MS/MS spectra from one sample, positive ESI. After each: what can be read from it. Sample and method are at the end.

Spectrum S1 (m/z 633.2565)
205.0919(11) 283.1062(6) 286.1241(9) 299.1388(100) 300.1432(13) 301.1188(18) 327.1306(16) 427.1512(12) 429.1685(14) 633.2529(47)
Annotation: Ion formula probably C33H37N4O9+. (p = 0.66). It comes off at 5.7 min.

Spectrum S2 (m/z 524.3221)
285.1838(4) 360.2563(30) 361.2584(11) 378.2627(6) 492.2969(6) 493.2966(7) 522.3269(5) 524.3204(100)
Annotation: Neutral losses: CH4O to 492.2969, C6H10O4 to 378.2627. Likely formula C28H45NO8 ([M+H]+, ion C28H46NO8+). It comes off at 4.9 min.

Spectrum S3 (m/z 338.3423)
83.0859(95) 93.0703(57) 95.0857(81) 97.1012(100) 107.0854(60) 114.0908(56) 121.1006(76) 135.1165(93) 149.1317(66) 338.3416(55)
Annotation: Likely formula C22H43NO ([M+H]+, ion C22H44NO+). Likely class: Fatty Acyls. (p = 0.97). It comes off at 9.7 min.

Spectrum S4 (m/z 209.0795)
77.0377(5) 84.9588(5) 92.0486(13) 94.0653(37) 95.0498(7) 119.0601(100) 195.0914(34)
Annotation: By mass alone: 119.0601 C7H7N2+. No confident formula. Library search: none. It comes off at 3.3 min.

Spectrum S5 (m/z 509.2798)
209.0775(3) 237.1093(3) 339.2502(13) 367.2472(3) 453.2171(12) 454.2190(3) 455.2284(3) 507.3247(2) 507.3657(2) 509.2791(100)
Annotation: Neutral losses: C4H8 to 453.2171. The ion is C29H43NaO4P+. This ion alone may not settle the call. It comes off at 8.2 min.

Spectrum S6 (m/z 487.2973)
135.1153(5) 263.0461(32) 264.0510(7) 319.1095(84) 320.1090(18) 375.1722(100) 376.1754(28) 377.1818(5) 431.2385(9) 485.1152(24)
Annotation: [M+H]+ of C29H43O4P; best candidate, uncertain: CC(C)(C)c1cc2c(c(C(C)(C)C)c1)OP(=O)(O)Oc1c(cc(C(C)(C)C)cc1C(C)(C)C)C2. Likely class: Organic phosphoric acids and derivatives. (p = 0.58). It comes off at 8.3 min.
Chance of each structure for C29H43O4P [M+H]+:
- CC(C)(C)c1cc2c(c(C(C)(C)C)c1)OP(=O)(O)Oc1c(cc(C(C)(C)C)cc1C(C)(C)C)C2 (0.58)
- something else (0.42)

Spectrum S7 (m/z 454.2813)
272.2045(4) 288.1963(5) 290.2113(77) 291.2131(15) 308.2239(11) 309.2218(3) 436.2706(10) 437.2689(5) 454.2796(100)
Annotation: Neutral losses: H2O to 436.2706, C6H10O4 to 308.2239. Likely formula C24H39NO7 ([M+H]+, ion C24H40NO7+). (p = 0.86). It comes off at 4.5 min.

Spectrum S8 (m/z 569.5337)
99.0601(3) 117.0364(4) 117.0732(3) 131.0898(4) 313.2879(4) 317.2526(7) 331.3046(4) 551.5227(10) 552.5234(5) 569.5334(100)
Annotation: Neutral losses: H2O to 551.5227. No confident formula. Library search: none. It comes off at 8.9 min.

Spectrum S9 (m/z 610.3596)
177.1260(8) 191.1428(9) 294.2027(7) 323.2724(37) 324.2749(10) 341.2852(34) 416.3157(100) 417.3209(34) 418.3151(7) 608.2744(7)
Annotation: Tentatively CC(CCC(=O)NCC(=O)O)C1CCC2C3CCC4CC(OC5OC(C(=O)O)C(O)C(O)C5O)CCC4(C)C3CCC12C or a related isomer (C32H51NO10, [M+H]+). Likely class: Steroids and steroid derivatives. (p = 0.59). It comes off at 5.7 min.
Chance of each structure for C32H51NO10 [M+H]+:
- CC(CCC(=O)NCC(=O)O)C1CCC2C3CCC4CC(OC5OC(C(=O)O)C(O)C(O)C5O)CCC4(C)C3CCC12C (0.59)
- something else (0.41)

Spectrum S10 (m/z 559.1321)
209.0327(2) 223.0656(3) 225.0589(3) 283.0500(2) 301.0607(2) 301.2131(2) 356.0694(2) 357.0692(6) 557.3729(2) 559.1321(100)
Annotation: Reads as siloxane background ion. This scan alone may not settle the call. (p = 0.93). It comes off at 8.9 min.

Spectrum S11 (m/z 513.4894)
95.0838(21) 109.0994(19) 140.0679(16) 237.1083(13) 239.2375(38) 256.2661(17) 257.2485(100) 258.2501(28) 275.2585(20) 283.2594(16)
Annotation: The ion is C32H65O4+. This scan alone may not settle the call. It comes off at 8.9 min.

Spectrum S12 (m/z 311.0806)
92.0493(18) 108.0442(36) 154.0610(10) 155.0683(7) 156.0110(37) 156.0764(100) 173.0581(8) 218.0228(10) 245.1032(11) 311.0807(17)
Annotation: [M+H]+ of C12H14N4O4S, probably Sulfadimethoxine, COc1cc(NS(=O)(=O)c2ccc(N)cc2)nc(OC)n1. Likely class: Benzene and substituted derivatives. (p = 0.79). It comes off at 4.4 min.
Chance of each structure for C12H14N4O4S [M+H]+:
- Sulfadimethoxine, COc1cc(NS(=O)(=O)c2ccc(N)cc2)nc(OC)n1 (0.79)
- sulphamoprine, COc1cc(OC)nc(NS(=O)(=O)c2ccc(N)cc2)n1 (0.09)
- Sulfadoxine, COc1ncnc(NS(=O)(=O)c2ccc(N)cc2)c1OC (0.05)
- something else (0.07)

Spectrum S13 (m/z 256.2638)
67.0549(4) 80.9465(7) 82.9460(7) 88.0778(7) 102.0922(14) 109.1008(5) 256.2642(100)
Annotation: Ion formula probably C16H34NO+. (p = 0.56). It comes off at 8.3 min.
Chance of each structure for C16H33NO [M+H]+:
- Palmitamide, CCCCCCCCCCCCCCCC(N)=O (0.30)
- something else (0.70)

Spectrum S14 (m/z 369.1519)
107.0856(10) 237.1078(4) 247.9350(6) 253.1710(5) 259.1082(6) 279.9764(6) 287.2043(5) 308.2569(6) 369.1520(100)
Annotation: The ion is C16H26NaO8+. This ion alone may not settle the call. It comes off at 4.7 min.

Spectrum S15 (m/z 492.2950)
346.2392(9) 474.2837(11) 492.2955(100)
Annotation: Neutral losses: H2O to 474.2837. Ion formula probably C27H42NO7+. This scan alone may not settle the call. (p = 0.71). It comes off at 4.7 min.

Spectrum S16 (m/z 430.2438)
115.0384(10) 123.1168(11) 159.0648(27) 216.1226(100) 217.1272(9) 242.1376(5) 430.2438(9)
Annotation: [M+H]+ of C21H35NO8, probably COC(=O)CCC(=O)OCCN1C(C)(C)CC(OC(=O)CCC(=O)OC)CC1(C)C. Likely class: Carboxylic acids and derivatives. (p = 0.78). It comes off at 3.9 min.
Chance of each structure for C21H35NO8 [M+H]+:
- COC(=O)CCC(=O)OCCN1C(C)(C)CC(OC(=O)CCC(=O)OC)CC1(C)C (0.78)
- something else (0.22)

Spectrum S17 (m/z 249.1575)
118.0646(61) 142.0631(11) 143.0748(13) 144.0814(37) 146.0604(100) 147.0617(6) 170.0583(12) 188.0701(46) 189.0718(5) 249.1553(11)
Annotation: Ion formula probably C12H22N2NaO2+. This ion alone may not settle the call. Some main peaks are unassigned, so the spectrum may be mixed. It comes off at 1.6 min.

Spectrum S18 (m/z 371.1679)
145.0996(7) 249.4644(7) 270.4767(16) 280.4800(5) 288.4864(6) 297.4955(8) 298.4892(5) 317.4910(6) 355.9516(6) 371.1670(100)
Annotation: Ion formula probably C16H28NaO8+. This scan alone may not settle the call. It comes off at 4.5 min.

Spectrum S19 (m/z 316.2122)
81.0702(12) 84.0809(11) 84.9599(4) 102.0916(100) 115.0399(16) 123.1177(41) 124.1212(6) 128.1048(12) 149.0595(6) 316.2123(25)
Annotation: Ion formula probably C16H30NO5+. This spectrum alone may not be enough to confirm it. (p = 0.68). It comes off at 2.8 min.

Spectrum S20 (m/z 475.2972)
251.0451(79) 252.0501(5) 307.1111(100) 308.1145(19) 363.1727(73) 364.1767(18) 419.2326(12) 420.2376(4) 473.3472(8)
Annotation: Ion formula probably C28H44O4P+. This spectrum alone may not be enough to confirm it. It comes off at 8.4 min.

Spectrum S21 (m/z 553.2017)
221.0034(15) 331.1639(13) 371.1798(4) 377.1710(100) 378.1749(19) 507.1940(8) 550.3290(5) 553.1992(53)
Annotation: No confident formula. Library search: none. It comes off at 5.9 min.

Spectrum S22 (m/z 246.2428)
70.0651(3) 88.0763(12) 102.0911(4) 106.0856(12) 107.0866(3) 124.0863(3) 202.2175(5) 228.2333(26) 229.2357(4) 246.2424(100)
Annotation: The ion is C14H32NO2+. This scan alone may not settle the call. It comes off at 5.0 min.

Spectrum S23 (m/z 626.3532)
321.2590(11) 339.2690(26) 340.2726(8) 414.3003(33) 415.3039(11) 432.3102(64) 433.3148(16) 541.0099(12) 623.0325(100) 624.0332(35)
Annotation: Likely formula C32H51NO11 ([M+H]+, ion C32H52NO11+). It comes off at 5.3 min.

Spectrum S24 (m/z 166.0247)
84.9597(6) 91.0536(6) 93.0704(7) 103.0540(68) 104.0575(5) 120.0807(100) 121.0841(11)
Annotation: No confident formula. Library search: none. It comes off at 0.5 min.

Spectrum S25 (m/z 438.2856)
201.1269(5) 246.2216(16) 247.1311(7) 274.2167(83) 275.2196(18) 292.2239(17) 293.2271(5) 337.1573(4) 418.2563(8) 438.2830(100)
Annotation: Ion formula probably C24H40NO6+. (p = 0.57). It comes off at 4.6 min.

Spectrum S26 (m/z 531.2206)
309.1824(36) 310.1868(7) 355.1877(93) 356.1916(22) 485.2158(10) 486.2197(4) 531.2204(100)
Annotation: Neutral losses: CH2O2 to 485.2158, C6H8O6 to 355.1877. Likely formula C26H36O10 ([M+Na]+, ion C26H36NaO10+). (p = 0.90). It comes off at 5.9 min.

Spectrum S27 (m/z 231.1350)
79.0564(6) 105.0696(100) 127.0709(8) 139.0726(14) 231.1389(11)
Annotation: [M+H]+ of C11H14N6; best candidate, uncertain: 2-N-[(2-methylphenyl)methyl]-1,3,5-triazine-2,4,6-triamine, Cc1ccccc1CNc1nc(N)nc(N)n1. (p = 0.51). It comes off at 3.4 min.
Chance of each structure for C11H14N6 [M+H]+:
- 2-N-[(2-methylphenyl)methyl]-1,3,5-triazine-2,4,6-triamine, Cc1ccccc1CNc1nc(N)nc(N)n1 (0.51)
- 2-N-[(4-methylphenyl)methyl]-1,3,5-triazine-2,4,6-triamine, Cc1ccc(CNc2nc(N)nc(N)n2)cc1 (0.04)
- something else (0.45)

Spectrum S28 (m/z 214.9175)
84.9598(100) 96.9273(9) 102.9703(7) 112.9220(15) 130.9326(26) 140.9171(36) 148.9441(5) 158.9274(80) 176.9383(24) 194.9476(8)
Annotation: Reads as inorganic or metal-containing ion. (p = 0.80). It comes off at 0.2 min.

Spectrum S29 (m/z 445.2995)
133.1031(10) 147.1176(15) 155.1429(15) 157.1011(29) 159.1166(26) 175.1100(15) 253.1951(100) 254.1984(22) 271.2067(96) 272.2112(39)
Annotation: By mass alone: 159.1166 C12H15+, 157.1011 C12H13+, 155.1429 C10H19O+. Tentative formulas, best first: C25H41N4OS+ (62% of fragment height). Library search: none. It comes off at 7.2 min.

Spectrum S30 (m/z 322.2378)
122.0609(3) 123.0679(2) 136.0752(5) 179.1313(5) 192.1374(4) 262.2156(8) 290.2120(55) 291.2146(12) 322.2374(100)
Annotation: Neutral losses: CH4O to 290.2120, C2H4O2 to 262.2156. Tentatively methyl 12-(5-hydroxy-6-methyl-2-pyridinyl)dodecanoate, COC(=O)CCCCCCCCCCCc1ccc(O)c(C)n1 or a related isomer (C19H31NO3, [M+H]+). (p = 0.50). It comes off at 5.3 min.
Chance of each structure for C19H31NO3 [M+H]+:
- methyl 12-(5-hydroxy-6-methyl-2-pyridinyl)dodecanoate, COC(=O)CCCCCCCCCCCc1ccc(O)c(C)n1 (0.27)
- something else (0.73)

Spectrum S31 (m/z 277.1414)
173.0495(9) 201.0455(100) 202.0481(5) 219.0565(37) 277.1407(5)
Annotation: The ion is C14H22NaO4+. This ion alone may not settle the call. Some main peaks are unassigned, so the spectrum may be mixed. It comes off at 5.5 min.

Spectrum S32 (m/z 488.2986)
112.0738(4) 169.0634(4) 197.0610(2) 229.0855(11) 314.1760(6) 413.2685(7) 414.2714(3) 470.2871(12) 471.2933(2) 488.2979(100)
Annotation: Neutral losses: H2O to 470.2871. Likely glycocholic acid, CC(CCC(=O)NCC(=O)O)C1CCC2C3C(O)CC4CC(O)CCC4(C)C3CC(O)C12C or a close isomer (C26H43NO6, [M+Na]+). Likely class: Steroids and steroid derivatives. (p = 0.76). It comes off at 5.3 min.
Chance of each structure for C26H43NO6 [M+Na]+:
- CC(CCC(=O)NCC(=O)O)C1CCC2C3CC(O)C4CC(O)CCC4(C)C3CC(O)C12C (0.08)
- glycocholic acid, CC(CCC(=O)NCC(=O)O)C1CCC2C3C(O)CC4CC(O)CCC4(C)C3CC(O)C12C (0.04)
- glycohyocholic acid, CC(CCC(=O)NCC(=O)O)C1CCC2C3C(O)C(O)C4CC(O)CCC4(C)C3CCC12C (0.03)
- CC(CCC(=O)NCC(=O)O)C1CCC2C3(O)CCC4CC(O)CCC4(C)C3CC(O)C12C (0.03)
- something else (0.82)

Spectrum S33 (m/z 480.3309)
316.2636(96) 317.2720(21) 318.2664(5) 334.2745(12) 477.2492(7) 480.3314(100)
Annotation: Tentative formulas, best first: C27H46NO6+ (79% of fragment height). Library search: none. It comes off at 5.5 min.

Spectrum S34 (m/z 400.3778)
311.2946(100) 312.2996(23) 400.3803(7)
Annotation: Tentatively 2-hydroxyethyl-dimethyl-(2-octadecanoyloxyethyl)azanium, CCCCCCCCCCCCCCCCCC(=O)OCC[N+](C)(C)CCO or a related isomer (C24H50NO3, [M]+). (p = 0.59). It comes off at 8.2 min.
Chance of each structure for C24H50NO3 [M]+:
- 2-hydroxyethyl-dimethyl-(2-octadecanoyloxyethyl)azanium, CCCCCCCCCCCCCCCCCC(=O)OCC[N+](C)(C)CCO (0.59)
- something else (0.41)

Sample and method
Source: Homo sapiens
Instrument: maXis
Preparation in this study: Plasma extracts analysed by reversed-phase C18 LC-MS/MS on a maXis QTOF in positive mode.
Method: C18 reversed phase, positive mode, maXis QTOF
Material: blood plasma
Title: ONR - Human-Plasma - QTOF
